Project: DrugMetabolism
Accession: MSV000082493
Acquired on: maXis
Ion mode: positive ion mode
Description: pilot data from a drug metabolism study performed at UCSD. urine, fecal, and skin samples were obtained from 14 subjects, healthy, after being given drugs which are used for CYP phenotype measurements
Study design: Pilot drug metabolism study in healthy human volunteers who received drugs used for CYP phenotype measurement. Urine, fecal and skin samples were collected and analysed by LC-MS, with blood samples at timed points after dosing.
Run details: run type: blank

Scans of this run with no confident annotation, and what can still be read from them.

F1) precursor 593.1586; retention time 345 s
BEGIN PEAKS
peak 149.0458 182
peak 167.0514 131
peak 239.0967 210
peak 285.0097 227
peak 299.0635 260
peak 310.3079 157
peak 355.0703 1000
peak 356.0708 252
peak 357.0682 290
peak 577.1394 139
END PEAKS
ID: Likely siloxane background ion. A better scan would help confirm this.

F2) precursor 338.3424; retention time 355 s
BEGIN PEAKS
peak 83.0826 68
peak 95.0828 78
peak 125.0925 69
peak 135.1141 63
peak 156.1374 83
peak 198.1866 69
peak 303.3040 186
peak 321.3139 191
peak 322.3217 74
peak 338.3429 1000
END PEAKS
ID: A weak lead: FA 22:1 amide, C22H43NO, [M+H]+.

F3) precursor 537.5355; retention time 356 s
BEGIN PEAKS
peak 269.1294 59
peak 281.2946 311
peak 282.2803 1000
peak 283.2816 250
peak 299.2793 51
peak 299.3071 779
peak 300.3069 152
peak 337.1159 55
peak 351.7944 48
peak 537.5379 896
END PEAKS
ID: Tentatively N-[2-(hexadecanoylamino)ethyl]hexadecanamide, CCCCCCCCCCCCCCCC(=O)NCCNC(=O)CCCCCCCCCCCCCCC or a related isomer (C34H68N2O2, [M+H]+). Class: Fatty Acyls. A better scan would help confirm this.
Assigned peaks: 281.2946: C18H37N2+ | 282.2803: C18H36NO+ | 299.3071: C18H39N2O+ | 537.5379: precursor
Candidates for C34H68N2O2 [M+H]+, with the chance of each: N-[2-(hexadecanoylamino)ethyl]hexadecanamide, CCCCCCCCCCCCCCCC(=O)NCCNC(=O)CCCCCCCCCCCCCCC (0.62) | not listed (0.38)

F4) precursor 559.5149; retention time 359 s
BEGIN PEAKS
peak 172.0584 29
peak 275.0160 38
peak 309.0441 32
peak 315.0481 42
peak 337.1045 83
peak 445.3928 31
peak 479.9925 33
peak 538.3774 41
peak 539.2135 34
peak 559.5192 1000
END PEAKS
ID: Best ion formula, uncertain: C34H68N2NaO2+. This ion alone may not settle the call.

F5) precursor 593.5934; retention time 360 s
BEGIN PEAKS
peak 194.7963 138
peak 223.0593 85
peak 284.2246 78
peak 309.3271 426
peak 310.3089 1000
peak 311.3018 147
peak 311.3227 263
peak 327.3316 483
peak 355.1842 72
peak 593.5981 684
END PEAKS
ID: Tentatively CCCCCCCCCCCCCCCCCC(=O)NCCNC(=O)CCCCCCCCCCCCCCCCC or a related isomer (C38H76N2O2, [M+H]+).
Assigned peaks: 309.3271: C20H41N2+ | 310.3089: C20H40NO+ | 311.3018: C19H39N2O+ | 593.5981: precursor
Candidates for C38H76N2O2 [M+H]+, with the chance of each: CCCCCCCCCCCCCCCCCC(=O)NCCNC(=O)CCCCCCCCCCCCCCCCC (0.66) | not listed (0.34)

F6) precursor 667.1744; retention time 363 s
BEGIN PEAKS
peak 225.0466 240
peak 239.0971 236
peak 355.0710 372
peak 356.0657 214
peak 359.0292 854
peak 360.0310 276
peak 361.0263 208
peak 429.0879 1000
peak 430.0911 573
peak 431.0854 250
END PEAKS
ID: Likely siloxane background ion.

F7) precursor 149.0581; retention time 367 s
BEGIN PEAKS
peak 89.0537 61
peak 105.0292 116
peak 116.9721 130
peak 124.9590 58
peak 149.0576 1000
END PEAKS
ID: Best ion formula, uncertain: C9H9O2+. Possibly formed in the source.

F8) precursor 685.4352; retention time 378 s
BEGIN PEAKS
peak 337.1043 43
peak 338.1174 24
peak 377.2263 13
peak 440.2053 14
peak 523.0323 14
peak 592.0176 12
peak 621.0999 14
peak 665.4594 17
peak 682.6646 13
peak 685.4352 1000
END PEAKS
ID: The ion is C42H63NaO4P+. This ion alone may not settle the call.

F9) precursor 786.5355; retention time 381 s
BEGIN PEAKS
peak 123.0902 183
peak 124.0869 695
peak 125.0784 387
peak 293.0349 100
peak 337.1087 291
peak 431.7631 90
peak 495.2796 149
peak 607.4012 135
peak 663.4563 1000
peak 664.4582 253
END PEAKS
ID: Best ion formula, uncertain: C42H77NO10P+. A better scan would help confirm this.
Assigned peaks: 663.4563: C35H68O9P+

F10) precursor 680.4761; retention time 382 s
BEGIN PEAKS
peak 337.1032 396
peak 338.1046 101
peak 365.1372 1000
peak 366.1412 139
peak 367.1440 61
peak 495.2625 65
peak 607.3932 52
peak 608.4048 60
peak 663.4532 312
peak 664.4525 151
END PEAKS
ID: Best ion formula, uncertain: C42H67NO4P+. A better scan would help confirm this.

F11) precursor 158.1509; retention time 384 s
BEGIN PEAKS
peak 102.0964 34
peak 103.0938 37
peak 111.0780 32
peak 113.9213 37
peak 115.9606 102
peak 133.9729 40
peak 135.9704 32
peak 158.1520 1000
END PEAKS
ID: Likely inorganic or metal-containing ion. A better scan would help confirm this.

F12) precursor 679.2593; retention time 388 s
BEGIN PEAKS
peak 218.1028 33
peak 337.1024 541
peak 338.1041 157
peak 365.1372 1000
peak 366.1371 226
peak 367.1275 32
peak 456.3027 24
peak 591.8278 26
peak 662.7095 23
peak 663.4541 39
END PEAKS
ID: No confident match or formula.

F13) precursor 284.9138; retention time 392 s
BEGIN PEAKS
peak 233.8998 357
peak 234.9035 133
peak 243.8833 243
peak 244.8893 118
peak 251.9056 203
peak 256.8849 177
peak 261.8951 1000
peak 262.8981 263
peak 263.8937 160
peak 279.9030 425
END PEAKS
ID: Likely inorganic or metal-containing ion.

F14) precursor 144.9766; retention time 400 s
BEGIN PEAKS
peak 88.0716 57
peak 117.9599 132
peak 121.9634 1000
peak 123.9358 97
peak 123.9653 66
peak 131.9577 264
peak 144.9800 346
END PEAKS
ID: Likely inorganic or metal-containing ion. A better scan would help confirm this.

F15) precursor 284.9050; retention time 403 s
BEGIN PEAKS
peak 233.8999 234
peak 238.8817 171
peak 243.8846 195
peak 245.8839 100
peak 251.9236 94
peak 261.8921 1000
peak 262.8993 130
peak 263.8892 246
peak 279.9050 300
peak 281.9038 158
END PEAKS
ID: Likely inorganic or metal-containing ion.

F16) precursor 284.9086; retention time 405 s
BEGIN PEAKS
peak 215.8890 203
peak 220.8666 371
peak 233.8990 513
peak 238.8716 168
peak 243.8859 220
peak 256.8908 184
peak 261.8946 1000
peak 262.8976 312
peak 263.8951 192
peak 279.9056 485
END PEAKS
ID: Likely inorganic or metal-containing ion. A better scan would help confirm this.

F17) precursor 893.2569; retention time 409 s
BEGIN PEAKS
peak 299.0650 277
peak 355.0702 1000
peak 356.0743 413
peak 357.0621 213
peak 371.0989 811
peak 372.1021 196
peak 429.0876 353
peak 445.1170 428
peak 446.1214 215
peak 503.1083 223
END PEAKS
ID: Likely siloxane background ion. A better scan would help confirm this.

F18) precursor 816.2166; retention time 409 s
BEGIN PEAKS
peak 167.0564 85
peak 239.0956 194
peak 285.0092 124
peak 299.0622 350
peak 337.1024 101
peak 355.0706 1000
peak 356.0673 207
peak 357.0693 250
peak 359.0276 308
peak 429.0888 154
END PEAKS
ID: Likely siloxane background ion. A better scan would help confirm this.

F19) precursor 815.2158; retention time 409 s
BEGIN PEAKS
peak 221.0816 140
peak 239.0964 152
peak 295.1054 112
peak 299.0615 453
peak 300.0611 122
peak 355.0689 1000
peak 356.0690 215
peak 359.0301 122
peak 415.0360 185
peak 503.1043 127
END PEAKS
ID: Likely siloxane background ion.

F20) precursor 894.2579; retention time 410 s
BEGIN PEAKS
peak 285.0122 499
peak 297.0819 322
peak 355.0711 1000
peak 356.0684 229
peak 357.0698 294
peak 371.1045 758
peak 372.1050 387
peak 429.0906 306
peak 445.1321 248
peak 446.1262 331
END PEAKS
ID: Likely siloxane background ion. A better scan would help confirm this.

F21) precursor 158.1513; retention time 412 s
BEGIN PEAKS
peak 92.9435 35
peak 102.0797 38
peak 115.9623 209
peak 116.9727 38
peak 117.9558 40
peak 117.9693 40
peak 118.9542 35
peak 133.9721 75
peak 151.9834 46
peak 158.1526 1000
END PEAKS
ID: Likely inorganic or metal-containing ion.

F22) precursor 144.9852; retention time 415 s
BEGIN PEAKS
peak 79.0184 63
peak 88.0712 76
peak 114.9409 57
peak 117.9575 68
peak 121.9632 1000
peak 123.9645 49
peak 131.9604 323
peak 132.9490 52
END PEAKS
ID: Likely inorganic or metal-containing ion. A better scan would help confirm this.

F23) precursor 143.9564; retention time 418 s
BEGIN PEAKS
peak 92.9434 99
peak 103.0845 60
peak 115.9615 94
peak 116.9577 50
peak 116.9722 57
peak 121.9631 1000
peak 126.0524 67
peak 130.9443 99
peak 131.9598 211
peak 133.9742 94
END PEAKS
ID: Likely inorganic or metal-containing ion. A better scan would help confirm this.

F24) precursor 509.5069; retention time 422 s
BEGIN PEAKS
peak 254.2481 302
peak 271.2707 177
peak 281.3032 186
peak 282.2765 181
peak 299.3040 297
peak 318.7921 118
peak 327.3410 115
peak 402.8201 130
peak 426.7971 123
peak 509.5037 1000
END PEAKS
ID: The ion is C32H65N2O2+. A better scan would help confirm this.

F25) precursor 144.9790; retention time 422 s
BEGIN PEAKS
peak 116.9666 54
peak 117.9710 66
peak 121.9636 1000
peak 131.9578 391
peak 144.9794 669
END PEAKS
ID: Likely inorganic or metal-containing ion. A better scan would help confirm this.

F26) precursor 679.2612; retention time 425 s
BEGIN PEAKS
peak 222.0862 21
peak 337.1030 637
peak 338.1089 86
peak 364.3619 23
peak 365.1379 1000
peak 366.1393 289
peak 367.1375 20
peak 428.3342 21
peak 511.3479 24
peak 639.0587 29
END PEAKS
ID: Not annotated.

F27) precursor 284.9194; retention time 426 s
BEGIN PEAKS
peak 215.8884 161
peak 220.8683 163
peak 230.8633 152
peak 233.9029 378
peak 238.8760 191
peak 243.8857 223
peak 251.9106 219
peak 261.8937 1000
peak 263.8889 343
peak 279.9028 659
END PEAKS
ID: Likely inorganic or metal-containing ion.

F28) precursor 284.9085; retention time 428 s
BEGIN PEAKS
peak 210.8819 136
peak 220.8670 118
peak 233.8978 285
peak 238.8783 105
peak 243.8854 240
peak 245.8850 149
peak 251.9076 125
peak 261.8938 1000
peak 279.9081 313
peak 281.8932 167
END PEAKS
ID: Likely inorganic or metal-containing ion. A better scan would help confirm this.

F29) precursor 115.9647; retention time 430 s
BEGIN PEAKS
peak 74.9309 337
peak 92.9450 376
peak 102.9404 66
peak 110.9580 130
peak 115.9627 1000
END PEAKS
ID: Likely inorganic or metal-containing ion. A better scan would help confirm this.

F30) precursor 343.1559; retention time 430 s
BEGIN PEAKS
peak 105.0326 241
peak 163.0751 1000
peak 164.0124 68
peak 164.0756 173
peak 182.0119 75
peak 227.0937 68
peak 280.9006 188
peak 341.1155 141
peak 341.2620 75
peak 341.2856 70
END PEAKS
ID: [M+H]+ of C20H22O5; probably Di(propylene glycol) dibenzoate, CC(COCC(C)OC(=O)c1ccccc1)OC(=O)c1ccccc1 or a near isomer.
Assigned peaks: 105.0326: C7H5O+ | 163.0751: C10H11O2+
Candidates for C20H22O5 [M+H]+, with the chance of each: Di(propylene glycol) dibenzoate, CC(COCC(C)OC(=O)c1ccccc1)OC(=O)c1ccccc1 (0.43) | 2-(2-benzoyloxypropoxy)propyl benzoate, CC(COC(=O)c1ccccc1)OCC(C)OC(=O)c1ccccc1 (0.05) | 3-(3-benzoyloxypropoxy)propyl benzoate, O=C(OCCCOCCCOC(=O)c1ccccc1)c1ccccc1 (0.03) | not listed (0.49)

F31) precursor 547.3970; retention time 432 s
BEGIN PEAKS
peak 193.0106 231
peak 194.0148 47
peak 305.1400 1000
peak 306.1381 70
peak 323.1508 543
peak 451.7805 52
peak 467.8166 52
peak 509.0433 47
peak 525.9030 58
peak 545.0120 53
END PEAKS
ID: Ion C33H55O6+, likely [M+H]+ of C33H54O6; structure open. Class: Benzene and substituted derivatives.
Assigned peaks: 193.0106: C9H5O5+ | 305.1400: C17H21O5+ | 323.1508: C17H23O6+
Candidates for C33H54O6 [M+H]+, with the chance of each: Tris(2-ethylhexyl)trimellitate, CCCCC(CC)COC(=O)c1ccc(C(=O)OCC(CC)CCCC)c(C(=O)OCC(CC)CCCC)c1 (0.20) | trioctyl benzene-1,2,4-tricarboxylate, CCCCCCCCOC(=O)c1ccc(C(=O)OCCCCCCCC)c(C(=O)OCCCCCCCC)c1 (0.17) | tris(2-methylheptyl) benzene-1,2,4-tricarboxylate, CCCCCC(C)COC(=O)c1ccc(C(=O)OCC(C)CCCCC)c(C(=O)OCC(C)CCCCC)c1 (0.12) | trioctan-2-yl benzene-1,2,4-tricarboxylate, CCCCCCC(C)OC(=O)c1ccc(C(=O)OC(C)CCCCCC)c(C(=O)OC(C)CCCCCC)c1 (0.04) | CCCCCC(C)COC(=O)c1ccc(C(=O)OCCC(C)CCCC)c(C(=O)OCCCCC(C)CC)c1 (0.04) | not listed (0.43)

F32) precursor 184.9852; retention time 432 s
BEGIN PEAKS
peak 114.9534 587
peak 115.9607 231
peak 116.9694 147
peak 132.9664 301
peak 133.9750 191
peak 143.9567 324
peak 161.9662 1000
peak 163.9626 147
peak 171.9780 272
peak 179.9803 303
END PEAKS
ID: Likely inorganic or metal-containing ion.

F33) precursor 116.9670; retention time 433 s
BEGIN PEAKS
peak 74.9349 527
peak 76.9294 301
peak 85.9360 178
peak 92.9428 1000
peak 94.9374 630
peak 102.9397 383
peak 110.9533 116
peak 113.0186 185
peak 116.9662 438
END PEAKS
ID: Likely inorganic or metal-containing ion.

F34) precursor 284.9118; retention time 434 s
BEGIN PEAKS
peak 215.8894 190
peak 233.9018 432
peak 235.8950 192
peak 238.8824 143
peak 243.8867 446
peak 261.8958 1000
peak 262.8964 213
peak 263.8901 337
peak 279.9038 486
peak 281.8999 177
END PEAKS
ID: Likely inorganic or metal-containing ion.
